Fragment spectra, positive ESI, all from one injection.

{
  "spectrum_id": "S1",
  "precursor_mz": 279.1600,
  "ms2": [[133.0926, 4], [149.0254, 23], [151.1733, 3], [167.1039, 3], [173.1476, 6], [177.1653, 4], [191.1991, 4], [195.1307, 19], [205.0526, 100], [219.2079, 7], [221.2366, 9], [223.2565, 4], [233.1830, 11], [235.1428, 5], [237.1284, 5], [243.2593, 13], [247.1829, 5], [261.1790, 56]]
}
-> The ion is C16H23O4+. This scan alone may not settle the call. Much of the strong signal is not assigned to this ion. Eluted at 3.6 min.

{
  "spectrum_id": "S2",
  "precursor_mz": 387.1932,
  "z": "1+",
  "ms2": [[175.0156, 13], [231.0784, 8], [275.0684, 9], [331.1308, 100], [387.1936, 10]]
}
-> Neutral losses: C4H8 to 331.1308. Tentative formulas, best first: C19H32O6P+, score 0.61; C24H28NaO3+, score 0.09. Assuming C19H32O6P+: assigned ions: 331.1308 C15H24O6P+, 275.0684 C11H16O6P+, 231.0784 C10H16O4P+, 175.0156 C6H8O4P+. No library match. Eluted at 4.1 min.

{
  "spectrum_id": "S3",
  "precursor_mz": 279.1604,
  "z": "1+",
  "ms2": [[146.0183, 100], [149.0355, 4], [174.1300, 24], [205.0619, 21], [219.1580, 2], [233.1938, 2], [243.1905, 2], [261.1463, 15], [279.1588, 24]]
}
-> Best ion formula, uncertain: C16H23O4+. This scan alone may not settle the call. Much of the strong signal is not assigned to this ion. Eluted at 3.1 min.

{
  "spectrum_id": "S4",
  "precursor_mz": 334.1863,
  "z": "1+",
  "ms2": [[95.0851, 39, "C7H11+"], [97.0648, 100, "C6H9O+"], [99.0439, 89, "C5H7O2+"], [101.0595, 49, "C5H9O2+"], [109.0653, 34, "C7H9O+"], [111.0809, 26, "C7H11O+"], [113.0596, 72, "C6H9O2+"], [115.0756, 62, "C6H11O2+"], [123.0799, 38, "C8H11O+"], [131.0707, 64, "C6H11O3+"], [169.0857, 55, "C9H13O3+ loss of C6H15NO4"], [206.1127, 31], [207.1178, 36], [219.9684, 22], [258.1817, 43], [288.2043, 27], [315.1943, 24], [316.1990, 87]]
}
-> Ion C15H28NO7+, likely [M+NH4]+ of C15H24O7; structure open. This scan alone may not settle the call. Eluted at 3.4 min.

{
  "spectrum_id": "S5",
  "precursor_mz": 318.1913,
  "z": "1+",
  "ms2": [[95.0849, 7, "C7H11+"], [97.0647, 38, "C6H9O+"], [99.0439, 100, "C5H7O2+"], [101.0595, 11, "C5H9O2+"], [105.0125, 4], [108.0599, 5], [113.0595, 28, "C6H9O2+"], [115.0755, 31, "C6H11O2+"], [123.0802, 10, "C8H11O+ loss of C7H17NO5"], [157.0860, 47, "C8H13O3+ loss of C7H15NO3"], [219.9065, 4], [223.7688, 4], [257.8278, 6], [258.1949, 6], [272.2108, 7], [299.2006, 6], [300.2057, 18], [301.2142, 7]]
}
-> Ion C15H28NO6+, likely [M+NH4]+ of C15H24O6; structure open. Eluted at 3.7 min.

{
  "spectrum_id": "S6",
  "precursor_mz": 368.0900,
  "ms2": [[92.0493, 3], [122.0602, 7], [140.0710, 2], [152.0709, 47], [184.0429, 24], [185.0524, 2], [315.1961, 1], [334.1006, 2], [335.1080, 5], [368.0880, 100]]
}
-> Low-mass fragments fit 152.0709 C8H10NO2+, 122.0602 C7H8NO+, 92.0493 C6H6N+. No formula scored well. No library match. Eluted at 3.2 min.

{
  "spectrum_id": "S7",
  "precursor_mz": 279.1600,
  "ms2": [[109.1010, 6, "C8H13+ loss of C8H10O4"], [111.0446, 6, "C6H7O2+ loss of C10H16O2"], [121.1014, 5, "C9H13+ loss of C7H10O4"], [123.0808, 7, "C8H11O+ loss of C8H12O3"], [133.0860, 5], [137.0963, 5, "C9H13O+ loss of C7H10O3"], [149.0236, 54, "C8H5O3+ loss of C8H18O"], [195.1249, 5], [219.1020, 5, "C13H15O3+ loss of C3H8O"], [219.1378, 6, "C14H19O2+ loss of C2H4O2"], [221.1159, 5], [233.1150, 6], [233.1544, 6, "C15H21O2+ loss of CH2O2"], [243.1377, 8, "C16H19O2+ loss of 2 H2O"], [261.1487, 13, "C16H21O3+ loss of H2O"], [261.1844, 15], [261.2213, 7], [279.1569, 100, "C16H23O4+ precursor"]]
}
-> Best ion formula, uncertain: C16H23O4+. Class: Benzene and substituted derivatives. Eluted at 3.6 min.
Chance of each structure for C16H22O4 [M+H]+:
  Dibutyl phthalate, CCCCOC(=O)c1ccccc1C(=O)OCCCC: 20%
  something else: 80%

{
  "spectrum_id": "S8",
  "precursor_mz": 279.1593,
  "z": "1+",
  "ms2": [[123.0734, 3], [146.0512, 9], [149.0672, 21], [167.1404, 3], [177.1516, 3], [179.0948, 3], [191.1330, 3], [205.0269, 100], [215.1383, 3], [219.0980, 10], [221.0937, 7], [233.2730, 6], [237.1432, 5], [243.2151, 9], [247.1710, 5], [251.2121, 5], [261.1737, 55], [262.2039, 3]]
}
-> The ion is C16H23O4+. This scan alone may not settle the call. Much of the strong signal is not assigned to this ion. Eluted at 3.3 min.

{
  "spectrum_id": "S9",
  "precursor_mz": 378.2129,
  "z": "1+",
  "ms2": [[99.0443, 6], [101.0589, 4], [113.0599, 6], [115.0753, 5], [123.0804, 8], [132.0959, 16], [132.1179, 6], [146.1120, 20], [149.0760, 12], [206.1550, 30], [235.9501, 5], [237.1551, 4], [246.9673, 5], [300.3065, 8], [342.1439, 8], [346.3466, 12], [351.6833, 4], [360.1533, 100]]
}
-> Low-mass fragments fit 123.0804 C8H11O+, 115.0753 C6H11O2+, 113.0599 C6H9O2+, 99.0443 C5H7O2+. No formula scored well. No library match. Eluted at 3.5 min.

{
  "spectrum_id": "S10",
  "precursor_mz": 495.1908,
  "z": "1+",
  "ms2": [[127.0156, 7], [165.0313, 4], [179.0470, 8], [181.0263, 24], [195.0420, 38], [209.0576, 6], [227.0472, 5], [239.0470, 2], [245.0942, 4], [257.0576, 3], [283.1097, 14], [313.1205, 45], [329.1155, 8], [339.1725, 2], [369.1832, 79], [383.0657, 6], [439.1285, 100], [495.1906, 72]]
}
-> Neutral losses: C4H8 to 439.1285. Tentative formulas, best first: C21H37O9P2+, score 0.84. Top candidate: [M+H]+ of C21H36O9P2. Assuming C21H37O9P2+: main product ions: 439.1285 C17H29O9P2+, 383.0657 C13H21O9P2+, 369.1832 C19H30O5P+, 329.1155 C15H22O6P+, 313.1205 C15H22O5P+, 283.1097 C14H20O4P+, 227.0472 C10H12O4P+, 209.0576 C7H14O5P+, 195.0420 C6H12O5P+, 181.0263 C5H10O5P+, 179.0470 C6H12O4P+, 165.0313 C5H10O4P+, 127.0156 C2H8O4P+. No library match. Eluted at 4.0 min.

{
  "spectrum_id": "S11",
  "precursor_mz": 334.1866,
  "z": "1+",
  "ms2": [[97.0646, 29, "C6H9O+"], [99.0439, 36, "C5H7O2+"], [101.0596, 25, "C5H9O2+"], [113.0602, 21, "C6H9O2+"], [115.0757, 18, "C6H11O2+"], [123.0809, 16, "C8H11O+"], [126.0974, 8], [130.0863, 100], [131.0703, 21, "C6H11O3+"], [150.0562, 9], [156.1383, 46, "C9H18NO+ loss of C6H10O6"], [191.0336, 9], [238.7847, 8], [245.1857, 68], [274.1809, 20], [303.0827, 18], [315.1940, 13], [316.2111, 41]]
}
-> Best ion formula, uncertain: C15H28NO7+. This scan alone may not settle the call. Eluted at 3.1 min.

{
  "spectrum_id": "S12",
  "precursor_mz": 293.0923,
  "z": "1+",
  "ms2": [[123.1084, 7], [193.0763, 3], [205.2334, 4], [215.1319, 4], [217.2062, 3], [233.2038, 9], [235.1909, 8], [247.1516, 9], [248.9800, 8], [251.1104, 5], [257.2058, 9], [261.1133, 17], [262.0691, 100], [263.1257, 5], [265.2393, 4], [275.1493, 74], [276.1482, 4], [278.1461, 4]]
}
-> The ion is C17H13N2O3+. This scan alone may not settle the call. Eluted at 3.6 min.

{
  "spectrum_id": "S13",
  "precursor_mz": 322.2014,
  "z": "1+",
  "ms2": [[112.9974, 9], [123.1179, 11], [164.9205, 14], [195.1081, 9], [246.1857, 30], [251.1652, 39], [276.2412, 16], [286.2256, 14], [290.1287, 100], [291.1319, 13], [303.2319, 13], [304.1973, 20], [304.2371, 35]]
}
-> The ion is C18H28NO4+. This scan alone may not settle the call. Eluted at 3.4 min.

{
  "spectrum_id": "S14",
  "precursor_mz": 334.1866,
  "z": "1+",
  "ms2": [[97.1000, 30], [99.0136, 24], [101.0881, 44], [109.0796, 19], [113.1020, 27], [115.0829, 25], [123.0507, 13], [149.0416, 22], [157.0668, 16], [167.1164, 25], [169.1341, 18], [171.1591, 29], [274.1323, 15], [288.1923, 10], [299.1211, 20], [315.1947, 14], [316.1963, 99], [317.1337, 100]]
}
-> Best ion formula, uncertain: C15H28NO7+. This scan alone may not settle the call. Much of the strong signal is not assigned to this ion. Eluted at 3.3 min.

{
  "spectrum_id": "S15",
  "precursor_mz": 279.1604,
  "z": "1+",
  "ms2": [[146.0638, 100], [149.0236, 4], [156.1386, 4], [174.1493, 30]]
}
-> Best ion formula, uncertain: C16H23O4+. This scan alone may not settle the call. Much of the strong signal is not assigned to this ion. Eluted at 3.1 min.

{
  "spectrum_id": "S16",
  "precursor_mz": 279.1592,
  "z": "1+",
  "ms2": [[95.0854, 10, "C7H11+ loss of C9H12O4"], [109.1009, 15, "C8H13+ loss of C8H10O4"], [121.1012, 14, "C9H13+ loss of C7H10O4"], [123.0804, 16, "C8H11O+ loss of C8H12O3"], [125.0959, 10, "C8H13O+ loss of C8H10O3"], [137.0965, 22, "C9H13O+ loss of C7H10O3"], [149.0236, 90, "C8H5O3+ loss of C8H18O"], [161.1327, 10, "C12H17+ loss of C4H6O4"], [163.1116, 12, "C11H15O+ loss of C5H8O3"], [191.1060, 11, "C12H15O2+ loss of C4H8O2"], [191.1425, 10, "C13H19O+ loss of C3H4O3"], [219.1028, 12, "C13H15O3+ loss of C3H8O"], [243.1376, 11, "C16H19O2+ loss of 2 H2O"], [261.1022, 10], [261.1478, 19], [261.1848, 23], [261.2211, 11], [279.1563, 100, "C16H23O4+ precursor"]]
}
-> Ion C16H23O4+, likely [M+H]+ of C16H22O4; structure open. Class: Benzene and substituted derivatives. Eluted at 3.8 min.
Chance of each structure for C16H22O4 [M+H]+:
  Dibutyl phthalate, CCCCOC(=O)c1ccccc1C(=O)OCCCC: 30%
  Diisobutyl phthalate, CC(C)COC(=O)c1ccccc1C(=O)OCC(C)C: 7%
  MEHP, CCCCC(CC)COC(=O)c1ccccc1C(=O)O: 6%
  Octyl hydrogen phthalate, CCCCCCCCOC(=O)c1ccccc1C(=O)O: 5%
  something else: 52%

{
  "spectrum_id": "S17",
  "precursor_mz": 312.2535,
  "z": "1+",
  "ms2": [[95.0493, 9, "C6H7O+"], [100.0681, 6], [121.0650, 29, "C8H9O+ loss of C10H25NO2"], [140.0010, 6], [147.1127, 6], [165.0914, 17, "C10H13O2+ loss of C8H21NO"], [183.1020, 100, "C10H15O3+ loss of C8H19N"], [253.1923, 10], [253.8894, 10], [264.1531, 7], [276.1800, 7]]
}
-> Tentatively NP-40, CC(C)(C)CC(C)(C)c1ccc(OCCOCCO)cc1 or a related isomer (C18H30O3, [M+NH4]+). Eluted at 3.5 min.
Chance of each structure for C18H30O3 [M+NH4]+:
  NP-40, CC(C)(C)CC(C)(C)c1ccc(OCCOCCO)cc1: 43%
  something else: 57%

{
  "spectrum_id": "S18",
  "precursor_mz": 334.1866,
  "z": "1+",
  "ms2": [[97.0646, 70, "C6H9O+"], [99.0439, 100, "C5H7O2+"], [101.0588, 26], [109.0648, 25, "C7H9O+"], [111.0798, 26, "C7H11O+"], [113.0595, 51, "C6H9O2+"], [115.0749, 29, "C6H11O2+"], [123.0805, 35, "C8H11O+"], [127.0757, 27, "C7H11O2+"], [130.0864, 47], [131.0698, 45, "C6H11O3+"], [169.0870, 54, "C9H13O3+ loss of C6H15NO4"], [206.1116, 25], [245.1865, 26], [274.1818, 24], [296.1975, 25], [315.1979, 57], [316.2010, 93]]
}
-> The ion is C15H28NO7+. This scan alone may not settle the call. Eluted at 3.3 min.

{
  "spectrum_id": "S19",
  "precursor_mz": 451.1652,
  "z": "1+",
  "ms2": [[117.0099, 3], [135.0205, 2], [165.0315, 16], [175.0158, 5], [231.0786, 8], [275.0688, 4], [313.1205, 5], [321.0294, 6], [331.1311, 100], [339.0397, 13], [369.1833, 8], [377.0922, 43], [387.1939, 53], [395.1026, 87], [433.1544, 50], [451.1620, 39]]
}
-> Neutral losses: H2O to 433.1544, C4H8 to 395.1026. Tentative formulas, best first: C19H33O8P2+, score 0.67; C24H29NaO5P+, score 0.08. Top candidate: [M+H]+ of C19H32O8P2. Assuming C19H33O8P2+: main product ions: 433.1544 C19H31O7P2+, 395.1026 C15H25O8P2+, 377.0922 C15H23O7P2+, 369.1833 C19H30O5P+, 339.0397 C11H17O8P2+, 321.0294 C11H15O7P2+, 313.1205 C15H22O5P+, 231.0786 C10H16O4P+, 175.0158 C6H8O4P+, 165.0315 C5H10O4P+. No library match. Eluted at 3.5 min.

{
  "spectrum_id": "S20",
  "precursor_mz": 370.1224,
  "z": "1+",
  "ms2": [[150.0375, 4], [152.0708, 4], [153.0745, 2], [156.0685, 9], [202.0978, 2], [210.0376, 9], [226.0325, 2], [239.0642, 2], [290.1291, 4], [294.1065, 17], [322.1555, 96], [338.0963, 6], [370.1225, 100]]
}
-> Tentative formulas, best first: C19H20N3O3S+, score 0.85. Top candidate: [M+H]+ of C19H19N3O3S. Assuming C19H20N3O3S+: fragment formulas: 338.0963 C18H16N3O2S+, 322.1555 C19H20N3O2+, 294.1065 C17H16N3S+, 290.1291 C18H16N3O+, 210.0376 C13H8NS+, 152.0708 C8H10NO2+. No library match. Eluted at 3.2 min.

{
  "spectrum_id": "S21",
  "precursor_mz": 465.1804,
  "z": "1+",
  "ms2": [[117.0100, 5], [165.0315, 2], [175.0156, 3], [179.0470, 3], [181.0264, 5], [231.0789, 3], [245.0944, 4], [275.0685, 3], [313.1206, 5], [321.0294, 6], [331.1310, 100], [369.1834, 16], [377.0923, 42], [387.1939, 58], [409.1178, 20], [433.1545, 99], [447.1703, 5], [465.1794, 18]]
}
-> Neutral losses: CH4O to 433.1545, C4H8 to 409.1178. Tentative formulas, best first: C20H35O8P2+, score 0.80. Top candidate: [M+H]+ of C20H34O8P2. Assuming C20H35O8P2+: fragment formulas: 447.1703 C20H33O7P2+, 433.1545 C19H31O7P2+, 409.1178 C16H27O8P2+, 377.0923 C15H23O7P2+, 369.1834 C19H30O5P+, 321.0294 C11H15O7P2+, 313.1206 C15H22O5P+, 245.0944 C11H18O4P+, 181.0264 C5H10O5P+. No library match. Eluted at 3.9 min.

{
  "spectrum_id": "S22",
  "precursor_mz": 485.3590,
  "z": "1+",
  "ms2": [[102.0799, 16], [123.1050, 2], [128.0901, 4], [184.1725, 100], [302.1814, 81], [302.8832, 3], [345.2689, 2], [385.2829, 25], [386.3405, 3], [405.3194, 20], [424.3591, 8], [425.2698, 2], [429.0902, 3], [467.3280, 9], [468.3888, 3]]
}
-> The ion is C26H49N2O6+. This scan alone may not settle the call. Eluted at 3.4 min.

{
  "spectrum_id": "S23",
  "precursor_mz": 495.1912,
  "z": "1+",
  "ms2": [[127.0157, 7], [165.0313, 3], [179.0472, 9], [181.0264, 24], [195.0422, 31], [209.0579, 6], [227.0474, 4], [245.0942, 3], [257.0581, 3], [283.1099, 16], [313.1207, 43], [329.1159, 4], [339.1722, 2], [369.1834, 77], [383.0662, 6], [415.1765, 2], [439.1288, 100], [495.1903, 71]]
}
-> Neutral losses: C4H8 to 439.1288. Tentative formulas, best first: C21H37O9P2+, score 0.84. Top candidate: [M+H]+ of C21H36O9P2. Assuming C21H37O9P2+: fragment formulas: 439.1288 C17H29O9P2+, 383.0662 C13H21O9P2+, 369.1834 C19H30O5P+, 329.1159 C15H22O6P+, 313.1207 C15H22O5P+, 283.1099 C14H20O4P+, 227.0474 C10H12O4P+, 209.0579 C7H14O5P+, 195.0422 C6H12O5P+, 181.0264 C5H10O5P+, 179.0472 C6H12O4P+, 127.0157 C2H8O4P+. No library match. Eluted at 3.9 min.

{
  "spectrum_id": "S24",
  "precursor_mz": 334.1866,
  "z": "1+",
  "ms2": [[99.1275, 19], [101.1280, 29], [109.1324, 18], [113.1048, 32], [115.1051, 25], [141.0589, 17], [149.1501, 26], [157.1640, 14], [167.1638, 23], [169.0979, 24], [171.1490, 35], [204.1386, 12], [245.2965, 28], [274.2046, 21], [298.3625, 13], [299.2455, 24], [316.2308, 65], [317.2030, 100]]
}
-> Best ion formula, uncertain: C15H28NO7+. This scan alone may not settle the call. Much of the strong signal is not assigned to this ion. Eluted at 3.1 min.

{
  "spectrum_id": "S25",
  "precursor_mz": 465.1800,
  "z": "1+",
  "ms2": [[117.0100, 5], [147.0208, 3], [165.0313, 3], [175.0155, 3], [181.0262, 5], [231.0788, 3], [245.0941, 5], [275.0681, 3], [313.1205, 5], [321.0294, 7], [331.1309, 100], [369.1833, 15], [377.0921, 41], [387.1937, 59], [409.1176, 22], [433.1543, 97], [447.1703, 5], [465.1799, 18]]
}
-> Neutral losses: CH4O to 433.1543, C4H8 to 409.1176. Tentative formulas, best first: C20H35O8P2+, score 0.81. Top candidate: [M+H]+ of C20H34O8P2. Assuming C20H35O8P2+: fragment formulas: 447.1703 C20H33O7P2+, 433.1543 C19H31O7P2+, 409.1176 C16H27O8P2+, 377.0921 C15H23O7P2+, 369.1833 C19H30O5P+, 321.0294 C11H15O7P2+, 313.1205 C15H22O5P+, 245.0941 C11H18O4P+, 181.0262 C5H10O5P+. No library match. Eluted at 4.0 min.

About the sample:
Acquired on: LTQ Velos ETD
Method: LC-MS/MS lipidomics, positive mode
Run type: pooled QC
Study: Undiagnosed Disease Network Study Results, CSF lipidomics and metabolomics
